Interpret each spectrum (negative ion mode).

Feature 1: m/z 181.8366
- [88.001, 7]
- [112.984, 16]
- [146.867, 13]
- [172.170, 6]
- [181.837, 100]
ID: Reads as inorganic or metal-containing ion. A better scan would help confirm this. Estimated probability 0.78. Observed at 1893 s. CE 21.5.

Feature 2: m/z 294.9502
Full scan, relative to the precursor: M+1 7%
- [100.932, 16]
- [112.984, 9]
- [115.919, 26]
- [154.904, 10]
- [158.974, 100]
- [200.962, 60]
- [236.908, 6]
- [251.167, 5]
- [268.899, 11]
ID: Reads as inorganic or metal-containing ion. Estimated probability 0.80. Observed at 1892 s. CE 21.5.

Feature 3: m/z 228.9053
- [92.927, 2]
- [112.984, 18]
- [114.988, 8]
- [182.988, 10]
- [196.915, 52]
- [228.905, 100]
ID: Reads as inorganic or metal-containing ion. Estimated probability 0.80. Observed at 1892 s. CE 21.5.

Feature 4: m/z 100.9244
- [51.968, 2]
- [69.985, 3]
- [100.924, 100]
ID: Reads as inorganic or metal-containing ion. A better scan would help confirm this. Estimated probability 0.77. The spectrum may be mixed. Observed at 1892 s. CE 21.5.

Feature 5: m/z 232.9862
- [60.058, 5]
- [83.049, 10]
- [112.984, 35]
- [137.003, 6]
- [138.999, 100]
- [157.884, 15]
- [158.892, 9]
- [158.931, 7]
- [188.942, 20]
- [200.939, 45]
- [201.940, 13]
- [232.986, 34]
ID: Reads as inorganic or metal-containing ion. A better scan would help confirm this. Estimated probability 0.78. The spectrum may be mixed. Observed at 1893 s. CE 21.5.

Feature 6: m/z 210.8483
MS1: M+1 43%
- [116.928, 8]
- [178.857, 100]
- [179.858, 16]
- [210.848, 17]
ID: Reads as inorganic or metal-containing ion. Estimated probability 0.80. Observed at 1892 s. CE 21.5.

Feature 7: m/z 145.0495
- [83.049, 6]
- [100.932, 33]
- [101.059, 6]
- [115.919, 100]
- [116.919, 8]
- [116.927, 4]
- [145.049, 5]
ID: Reads as inorganic or metal-containing ion. Estimated probability 0.80. The spectrum may be mixed. Observed at 1892 s. CE 21.5.

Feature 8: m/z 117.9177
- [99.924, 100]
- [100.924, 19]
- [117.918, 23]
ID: Reads as inorganic or metal-containing ion. A better scan would help confirm this. Estimated probability 0.78. The spectrum may be mixed. Observed at 1892 s. CE 21.5.

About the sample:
Organism: Solanum lycopersicum
Instrument: Thermo Q Exactive Plus Orbitrap
Strain: Moneymaker
Material: roots
Extract: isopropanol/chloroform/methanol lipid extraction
Treatment: hypoxia (48 h waterlogging)
Method: C30 reversed phase, negative mode
Sample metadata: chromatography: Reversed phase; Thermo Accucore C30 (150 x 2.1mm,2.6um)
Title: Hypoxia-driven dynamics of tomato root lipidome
